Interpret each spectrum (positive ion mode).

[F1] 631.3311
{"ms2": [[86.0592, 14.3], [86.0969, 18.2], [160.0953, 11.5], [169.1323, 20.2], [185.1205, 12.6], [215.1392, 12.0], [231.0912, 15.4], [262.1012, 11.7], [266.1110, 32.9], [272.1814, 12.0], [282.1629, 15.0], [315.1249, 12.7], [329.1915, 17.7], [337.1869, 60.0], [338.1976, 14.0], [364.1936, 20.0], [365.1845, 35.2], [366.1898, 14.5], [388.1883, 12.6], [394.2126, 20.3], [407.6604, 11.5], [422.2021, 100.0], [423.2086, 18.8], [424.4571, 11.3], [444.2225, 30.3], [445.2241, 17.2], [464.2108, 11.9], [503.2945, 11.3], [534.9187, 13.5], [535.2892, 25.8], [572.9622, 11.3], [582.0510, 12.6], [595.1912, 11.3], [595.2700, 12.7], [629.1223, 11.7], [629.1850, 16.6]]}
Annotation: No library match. No confident formula. Small ions: 86.0969 C5H12N+, 86.0592 C4H8NO+. RT 2.7 min.

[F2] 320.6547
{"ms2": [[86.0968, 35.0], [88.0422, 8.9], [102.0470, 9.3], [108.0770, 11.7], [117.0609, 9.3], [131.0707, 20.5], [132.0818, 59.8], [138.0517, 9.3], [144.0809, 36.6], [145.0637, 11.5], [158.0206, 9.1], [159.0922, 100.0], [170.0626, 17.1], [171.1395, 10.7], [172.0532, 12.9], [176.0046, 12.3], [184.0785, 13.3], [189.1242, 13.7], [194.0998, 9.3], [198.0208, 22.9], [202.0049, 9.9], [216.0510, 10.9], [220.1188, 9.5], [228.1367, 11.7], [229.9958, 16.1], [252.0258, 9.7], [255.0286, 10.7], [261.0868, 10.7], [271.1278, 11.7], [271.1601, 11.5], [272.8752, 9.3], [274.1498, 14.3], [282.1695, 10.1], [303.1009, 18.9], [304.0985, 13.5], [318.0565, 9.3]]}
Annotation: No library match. No confident formula. Small ions: 86.0968 C5H12N+. RT 1.9 min.

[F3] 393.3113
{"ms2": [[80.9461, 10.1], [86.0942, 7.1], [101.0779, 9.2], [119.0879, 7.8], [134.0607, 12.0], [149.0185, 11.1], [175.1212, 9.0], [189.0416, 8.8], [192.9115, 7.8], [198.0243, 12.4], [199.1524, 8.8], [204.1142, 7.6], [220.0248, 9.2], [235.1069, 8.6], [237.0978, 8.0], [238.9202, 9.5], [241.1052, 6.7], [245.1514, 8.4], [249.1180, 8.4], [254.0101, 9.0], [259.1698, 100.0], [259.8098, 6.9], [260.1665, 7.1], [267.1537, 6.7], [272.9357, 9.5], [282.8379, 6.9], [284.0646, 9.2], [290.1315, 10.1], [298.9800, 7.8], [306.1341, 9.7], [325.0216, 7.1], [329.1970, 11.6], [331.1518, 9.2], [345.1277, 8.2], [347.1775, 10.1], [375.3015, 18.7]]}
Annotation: Best ion formula, uncertain: C23H41N2O3+. Much of the strong signal is not assigned to this ion. RT 3.7 min.

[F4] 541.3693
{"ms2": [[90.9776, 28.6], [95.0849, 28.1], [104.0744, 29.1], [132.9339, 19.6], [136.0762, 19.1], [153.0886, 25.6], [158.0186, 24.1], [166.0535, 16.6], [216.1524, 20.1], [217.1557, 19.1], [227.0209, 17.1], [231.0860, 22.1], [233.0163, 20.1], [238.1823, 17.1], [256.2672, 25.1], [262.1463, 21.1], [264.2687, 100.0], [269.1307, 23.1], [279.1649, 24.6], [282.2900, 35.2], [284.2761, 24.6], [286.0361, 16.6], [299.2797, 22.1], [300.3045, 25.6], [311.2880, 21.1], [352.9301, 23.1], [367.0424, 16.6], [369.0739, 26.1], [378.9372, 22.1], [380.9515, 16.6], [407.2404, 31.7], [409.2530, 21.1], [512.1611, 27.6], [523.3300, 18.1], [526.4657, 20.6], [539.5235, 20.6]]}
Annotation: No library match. No confident formula. Small ions: 136.0762 C8H10NO+, 95.0849 C7H11+. RT 6.8 min.

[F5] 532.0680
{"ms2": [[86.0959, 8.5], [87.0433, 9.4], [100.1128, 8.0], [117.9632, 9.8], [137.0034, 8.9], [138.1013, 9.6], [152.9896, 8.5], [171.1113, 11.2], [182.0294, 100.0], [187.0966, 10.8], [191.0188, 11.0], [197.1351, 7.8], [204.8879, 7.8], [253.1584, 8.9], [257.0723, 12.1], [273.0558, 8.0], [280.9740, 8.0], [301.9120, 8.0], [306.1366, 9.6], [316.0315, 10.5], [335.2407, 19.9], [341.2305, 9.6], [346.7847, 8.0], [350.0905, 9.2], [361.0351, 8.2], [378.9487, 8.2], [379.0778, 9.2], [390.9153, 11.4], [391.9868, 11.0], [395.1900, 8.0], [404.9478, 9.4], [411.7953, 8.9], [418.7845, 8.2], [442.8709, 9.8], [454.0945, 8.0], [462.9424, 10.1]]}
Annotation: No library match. No confident formula. Small ions: 100.1128 C6H14N+, 87.0433 C4H7O2+, 86.0959 C5H12N+. RT 3.5 min.

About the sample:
Source: Treponema denticola
MS platform: maXis
Preparation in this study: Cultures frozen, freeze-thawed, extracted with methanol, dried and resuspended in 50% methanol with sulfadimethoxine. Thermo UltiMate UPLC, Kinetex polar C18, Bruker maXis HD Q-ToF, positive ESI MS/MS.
Strain: Treponema denticola ASLM
Medium: fecal culture medium with bile salts
Material: bacterial culture
Time: 72 h anaerobic incubation
Method: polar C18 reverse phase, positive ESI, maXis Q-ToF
Extract: methanol
Study: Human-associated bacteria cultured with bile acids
